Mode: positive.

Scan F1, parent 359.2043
* 177.0866;492 "C6H13N2O4+"
* 178.0842;80
* 207.0985;999 "C7H15N2O5+"
* 253.1317;41
* 283.1517;372 "C11H19N6O3+ loss of C3H8O2"
Best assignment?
The ion is C14H27N6O5+. Class: Organonitrogen compounds. Retention time: 2.8 min.
Candidates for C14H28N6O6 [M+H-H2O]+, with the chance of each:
- COCN(CO)c1nc(N(COC)COC)nc(N(COC)COC)n1 (0.30)
- other (0.70)

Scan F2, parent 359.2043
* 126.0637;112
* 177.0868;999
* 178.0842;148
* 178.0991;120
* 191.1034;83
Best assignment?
The ion is C14H27N6O5+. Class: Organonitrogen compounds. A better scan would help confirm this. Retention time: 2.8 min.
Candidates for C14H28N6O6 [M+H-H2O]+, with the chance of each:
- COCN(CO)c1nc(N(COC)COC)nc(N(COC)COC)n1 (0.30)
- other (0.70)

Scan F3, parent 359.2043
* 177.0887;999 "C7H9N6+"
* 178.0891;120
* 207.0990;185 "C10H13N3O2+•"
What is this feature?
The ion is C14H27N6O5+. Class: Organonitrogen compounds. A better scan would help confirm this. Retention time: 2.8 min.
Candidates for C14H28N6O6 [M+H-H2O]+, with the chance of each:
- COCN(CO)c1nc(N(COC)COC)nc(N(COC)COC)n1 (0.30)
- other (0.70)

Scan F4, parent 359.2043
* 124.0683;141
* 148.0610;223
* 177.0884;999 "C7H9N6+"
* 179.1078;77
* 179.1192;46
* 209.1089;111
Best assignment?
The ion is C14H27N6O5+. Class: Organonitrogen compounds. A better scan would help confirm this. Retention time: 2.8 min.
Candidates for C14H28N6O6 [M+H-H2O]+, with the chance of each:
- COCN(CO)c1nc(N(COC)COC)nc(N(COC)COC)n1 (0.30)
- other (0.70)

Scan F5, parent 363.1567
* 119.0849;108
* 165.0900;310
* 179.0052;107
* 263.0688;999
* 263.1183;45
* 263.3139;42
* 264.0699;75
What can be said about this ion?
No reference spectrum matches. Tentative formulas, best first: C16H28O7P+ (score 0.41, explains 66%). Fragments with one fitting formula: 119.0849 C9H11+. Retention time: 2.9 min.

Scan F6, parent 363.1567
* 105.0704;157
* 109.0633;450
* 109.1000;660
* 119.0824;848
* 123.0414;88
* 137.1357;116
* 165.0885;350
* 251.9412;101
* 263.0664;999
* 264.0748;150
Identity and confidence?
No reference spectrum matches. Tentative formulas, best first: C21H24NaO4+ (score 0.16, explains 71%). Fragments with one fitting formula: 105.0704 C8H9+. Retention time: 2.9 min.

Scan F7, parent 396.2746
* 141.0885;399
* 163.1102;587
* 191.1056;765 "C12H15O2+"
* 208.1336;999 "C12H18NO2+"
* 209.1389;474
* 325.2166;460 "C22H29O2+ loss of H9NO3"
* 360.2502;455 "C22H34NO3+ loss of 2 H2O"
* 361.2353;595 "C22H33O4+ loss of H2O + NH3"
* 379.2614;385
* 396.2705;775 "precursor"
Which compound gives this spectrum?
Tentatively Saliniketal A, CC(=CC=CC(C)C(O)C(C)C(O)C(C)C1OC2(C)CCC(O2)C1C)C(N)=O or a related isomer (C22H37NO5, [M+H]+). Retention time: 2.9 min.
Candidates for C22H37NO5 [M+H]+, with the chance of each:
- Saliniketal A, CC(=CC=CC(C)C(O)C(C)C(O)C(C)C1OC2(C)CCC(O2)C1C)C(N)=O (0.25)
- other (0.75)

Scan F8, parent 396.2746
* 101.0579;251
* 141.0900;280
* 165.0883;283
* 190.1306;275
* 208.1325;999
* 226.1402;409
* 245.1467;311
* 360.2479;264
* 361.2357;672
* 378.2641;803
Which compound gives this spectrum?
The ion is C22H38NO5+. Retention time: 2.9 min.

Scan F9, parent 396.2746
* 109.0652;299 "C7H9O+"
* 113.0963;258 "C7H13O+"
* 121.0660;258
* 123.0803;498 "C8H11O+"
* 135.1156;497 "C10H15+"
* 138.0912;399 "C8H12NO+"
* 163.1111;999 "C11H15O+"
* 175.1137;214
* 191.1008;449
* 208.1345;219
Identity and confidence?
Likely Saliniketal A, CC(=CC=CC(C)C(O)C(C)C(O)C(C)C1OC2(C)CCC(O2)C1C)C(N)=O (C22H37NO5, [M+H]+). Retention time: 2.9 min.
Candidates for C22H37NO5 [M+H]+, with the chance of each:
- Saliniketal A, CC(=CC=CC(C)C(O)C(C)C(O)C(C)C1OC2(C)CCC(O2)C1C)C(N)=O (0.79)
- other (0.21)

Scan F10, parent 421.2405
* 163.0754;234 "C10H11O2+"
* 177.0862;422 "C6H13N2O4+"
* 207.0984;999
* 208.1050;44
* 253.1368;228
* 283.1496;291 "C10H23N2O7+"
* 385.4671;48
Annotation?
Likely COCOCN(COC)c1nc(N(COC)COC)nc(N(COC)COC)n1 (C16H32N6O7, [M+H]+). Class: Organonitrogen compounds. Retention time: 2.9 min.
Candidates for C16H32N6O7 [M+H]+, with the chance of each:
- COCOCN(COC)c1nc(N(COC)COC)nc(N(COC)COC)n1 (0.73)
- other (0.27)

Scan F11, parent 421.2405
* 123.0651;90
* 177.0647;202 "C9H9N2O2+"
* 177.0883;999 "C7H9N6+"
* 178.0898;139
* 178.1127;43
* 207.0999;90
* 253.1419;111
Annotation?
Likely COCOCN(COC)c1nc(N(COC)COC)nc(N(COC)COC)n1 (C16H32N6O7, [M+H]+). Class: Organonitrogen compounds. A better scan would help confirm this. Retention time: 3.0 min.
Candidates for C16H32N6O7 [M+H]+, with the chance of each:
- COCOCN(COC)c1nc(N(COC)COC)nc(N(COC)COC)n1 (0.71)
- other (0.29)

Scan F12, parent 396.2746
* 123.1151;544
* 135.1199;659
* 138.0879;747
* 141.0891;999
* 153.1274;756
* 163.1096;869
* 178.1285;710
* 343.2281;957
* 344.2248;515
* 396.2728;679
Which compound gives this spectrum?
The ion is C22H38NO5+. A better scan would help confirm this. Some main peaks are unassigned, so the spectrum may be mixed. Retention time: 3.0 min.

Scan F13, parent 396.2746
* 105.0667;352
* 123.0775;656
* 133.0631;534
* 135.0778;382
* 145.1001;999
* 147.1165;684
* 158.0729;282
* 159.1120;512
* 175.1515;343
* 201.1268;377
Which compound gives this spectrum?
Tentative composition C22H38NO5+. Some main peaks are unassigned, so the spectrum may be mixed. Retention time: 3.0 min.

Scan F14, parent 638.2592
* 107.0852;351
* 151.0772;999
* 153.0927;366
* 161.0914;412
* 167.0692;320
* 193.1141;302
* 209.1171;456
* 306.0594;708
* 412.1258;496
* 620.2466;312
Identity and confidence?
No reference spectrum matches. Formula: undetermined. Neutral losses: H2O to 620.2466. Fragments with one fitting formula: 161.0914 C6H13N2O3+, 107.0852 C8H11+. Retention time: 3.0 min.

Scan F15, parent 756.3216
* 125.0943;112
* 151.0736;79
* 664.2562;57 "C32H42NO14+ loss of C7H8"
* 664.2841;43
* 724.2411;63
* 724.2958;999 "C38H46NO13+ loss of CH4O"
* 725.2959;153
* 756.3249;161 "precursor"
What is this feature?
Tentative composition C39H50NO14+. Retention time: 3.5 min.
Candidates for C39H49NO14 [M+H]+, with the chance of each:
- Rifamycin b, COC1C=COC2(C)Oc3c(C)c(O)c4c(O)c(cc(OCC(=O)O)c4c3C2=O)N=C(O)C(C)=CC=CC(C)C(O)C(C)C(O)C(C)C(OC(C)=O)C1C (0.32)
- Rifamycin L, COC1C=COC2(C)Oc3c(C)c(O)c4c(O)c(cc(OC(=O)CO)c4c3C2=O)NC(=O)C(C)=CC=CC(C)C(O)C(C)C(O)C(C)C(OC(C)=O)C1C (0.11)
- CCOc1c(C)c(O)c2c3c1C(=O)OC=CC(OC)C(C)C(OC(C)=O)C(C)C(O)C(C)C(O)C(C)C=CC=C(C)C(O)=NC(=CC31OCC(=O)O1)C2=O (0.04)
- other (0.53)

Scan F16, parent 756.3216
* 121.1010;213 "C9H13+"
* 151.0723;328
* 179.1034;401
* 332.0752;559 "C16H14NO7+"
* 494.1736;289 "C24H30O11+•"
* 540.1943;193 "C29H32O10+•"
* 602.2382;216 "C31H38O12+•"
* 664.2712;229
* 724.2983;999 "C38H46NO13+ loss of CH4O"
* 725.2961;427
Identity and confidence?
Tentative composition C39H50NO14+. Retention time: 3.5 min.
Candidates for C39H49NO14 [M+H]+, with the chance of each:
- Rifamycin b, COC1C=COC2(C)Oc3c(C)c(O)c4c(O)c(cc(OCC(=O)O)c4c3C2=O)N=C(O)C(C)=CC=CC(C)C(O)C(C)C(O)C(C)C(OC(C)=O)C1C (0.46)
- other (0.54)

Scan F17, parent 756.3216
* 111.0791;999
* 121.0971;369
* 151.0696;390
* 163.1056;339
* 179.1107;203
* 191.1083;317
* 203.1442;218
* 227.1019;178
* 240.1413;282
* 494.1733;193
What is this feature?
Tentative composition C39H50NO14+. A better scan would help confirm this. Retention time: 3.5 min.

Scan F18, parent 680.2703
* 147.1153;361 "C11H15+"
* 151.0766;999 "C6H12FO3+"
* 153.0885;560 "C7H12F3+"
* 161.0875;333 "C7H11F2N2+"
* 175.1086;368 "C7H15N2O3+"
* 179.1064;492
* 191.1064;336
* 288.0456;799
* 410.1238;761
* 620.2493;449 "C33H33F3N5O4+ loss of C2H4O2"
What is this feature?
Tentative composition C35H37F3N5O6+. A better scan would help confirm this. Retention time: 3.8 min.
Candidates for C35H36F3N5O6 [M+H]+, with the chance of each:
- COc1ccc(CNC(=O)CN2CCc3c(-c4cccc(OC(F)(F)F)c4)ccc(CNC(=O)C4CC4c4nc(C)no4)c3C2)c(OC)c1 (0.24)
- other (0.76)

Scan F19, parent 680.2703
* 107.0867;801
* 111.0786;674
* 123.0801;999 "C8H11O+"
* 133.1028;696
* 151.0763;655
* 163.1095;513
* 177.1273;523 "C12H17O+"
* 179.1052;520 "C11H15O2+"
* 288.0470;924 "C11H12O9+•"
* 301.0630;480
Annotation?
Tentative composition C36H42NO12+. Class: Naphthofurans. Retention time: 3.8 min.

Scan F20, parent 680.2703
* 109.1005;326 "C8H13+"
* 125.0581;175
* 137.0951;238 "C9H13O+"
* 153.0900;214 "C9H13O2+"
* 288.0506;285
* 410.1231;559
* 602.2191;166
* 620.2385;487 "C34H33F3N3O5+ loss of CH4N2O"
* 662.2500;188
* 680.2679;999 "precursor"
Identity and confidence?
Tentative composition C35H37F3N5O6+. A better scan would help confirm this. Retention time: 3.8 min.
Candidates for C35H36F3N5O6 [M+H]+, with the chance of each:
- COc1ccc(CNC(=O)CN2CCc3c(-c4cccc(OC(F)(F)F)c4)ccc(CNC(=O)C4CC4c4nc(C)no4)c3C2)c(OC)c1 (0.24)
- other (0.76)

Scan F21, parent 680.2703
* 105.0682;722
* 109.0644;898 "C7H9O+"
* 123.0795;501 "C8H11O+"
* 135.0780;340 "C7H9N3+•"
* 135.1179;521 "C7H16FO+"
* 163.1039;459 "C7H13F2N2+"
* 177.0875;509
* 179.1065;861
* 288.0461;999
* 288.0688;373
Identity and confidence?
Tentative composition C35H37F3N5O6+. A better scan would help confirm this. Retention time: 3.8 min.
Candidates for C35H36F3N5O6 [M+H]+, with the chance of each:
- COc1ccc(CNC(=O)CN2CCc3c(-c4cccc(OC(F)(F)F)c4)ccc(CNC(=O)C4CC4c4nc(C)no4)c3C2)c(OC)c1 (0.24)
- other (0.76)

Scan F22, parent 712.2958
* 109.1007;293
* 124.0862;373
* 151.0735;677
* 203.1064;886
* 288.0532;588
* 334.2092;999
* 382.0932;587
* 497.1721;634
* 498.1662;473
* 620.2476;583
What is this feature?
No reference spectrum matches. Formula: undetermined. Fragments with one fitting formula: 124.0862 C6H10N3+, 109.1007 C8H13+. Retention time: 3.9 min.

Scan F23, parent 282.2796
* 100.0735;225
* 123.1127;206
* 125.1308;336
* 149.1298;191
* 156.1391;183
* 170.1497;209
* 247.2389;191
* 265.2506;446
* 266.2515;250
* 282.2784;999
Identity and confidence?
Likely formula C18H35NO ([M+H]+, ion C18H36NO+). Retention time: 5.2 min.

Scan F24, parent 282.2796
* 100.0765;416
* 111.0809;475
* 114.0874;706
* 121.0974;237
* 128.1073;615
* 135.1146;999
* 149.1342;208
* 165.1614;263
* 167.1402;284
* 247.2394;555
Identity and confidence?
Likely formula C18H35NO ([M+H]+, ion C18H36NO+). Some main peaks are unassigned, so the spectrum may be mixed. Retention time: 5.2 min.

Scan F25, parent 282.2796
* 111.0796;275 "C7H11O+"
* 111.1161;999 "C8H15+"
* 114.0913;474 "C6H12NO+"
* 121.1034;331
* 123.1160;311 "C9H15+"
* 149.1302;389
* 150.1304;284
* 170.1845;311
* 240.2632;351
* 265.2536;292 "C18H33O+ loss of NH3"
What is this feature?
Likely formula C18H35NO ([M+H]+, ion C18H36NO+). Retention time: 5.3 min.

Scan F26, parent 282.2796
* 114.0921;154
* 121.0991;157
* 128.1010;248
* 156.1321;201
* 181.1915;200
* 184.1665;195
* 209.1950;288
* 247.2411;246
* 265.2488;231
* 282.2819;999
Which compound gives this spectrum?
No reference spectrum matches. Formula: undetermined. Neutral losses: H2O + NH3 to 247.2411. Fragments with one fitting formula: 114.0921 C6H12NO+. Retention time: 5.3 min.

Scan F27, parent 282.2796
* 100.0762;999 "C5H10NO+"
* 100.1186;405
* 109.1014;384 "C8H13+"
* 110.0990;301
* 121.1009;324 "C9H13+"
* 125.0949;396 "C8H13O+"
* 135.1182;496
* 149.1314;554 "C11H17+"
* 177.1528;297
* 212.1481;605
Best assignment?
Likely formula C18H35NO ([M+H]+, ion C18H36NO+). Retention time: 5.3 min.

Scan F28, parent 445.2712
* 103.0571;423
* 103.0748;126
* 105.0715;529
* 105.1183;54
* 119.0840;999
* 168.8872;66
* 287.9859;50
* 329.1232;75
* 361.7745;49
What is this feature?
Tentative composition C23H42O6P+. A better scan would help confirm this. Retention time: 5.5 min.

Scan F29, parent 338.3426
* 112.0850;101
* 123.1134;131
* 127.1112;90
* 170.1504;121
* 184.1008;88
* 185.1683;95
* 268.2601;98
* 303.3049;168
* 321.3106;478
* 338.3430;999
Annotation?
The ion is C22H44NO+. Retention time: 6.1 min.

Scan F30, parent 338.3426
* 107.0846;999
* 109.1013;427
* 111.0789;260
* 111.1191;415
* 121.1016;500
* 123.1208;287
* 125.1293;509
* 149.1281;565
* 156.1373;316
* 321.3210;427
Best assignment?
Tentative composition C22H44NO+. Retention time: 6.1 min.

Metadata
Sample origin: Salinispora arenicola
Acquired on: 6520 Quadrupole Time-of-Flight LC/MS
Study design: Twenty-one Salinispora strains were grown in A1 medium in triplicate and extracted with ethyl acetate after 7 and 12 days of culture. The study profiles chemical diversity (chemotyping) across species and strains, with medium blanks as controls.
Run details: strain: CNH_643; time: day 7; medium: A1 medium; extract: ethyl acetate; setting: isolation site: Sea of Cortez
Data set: Salinispora chemotyping project
Tags: salinispora
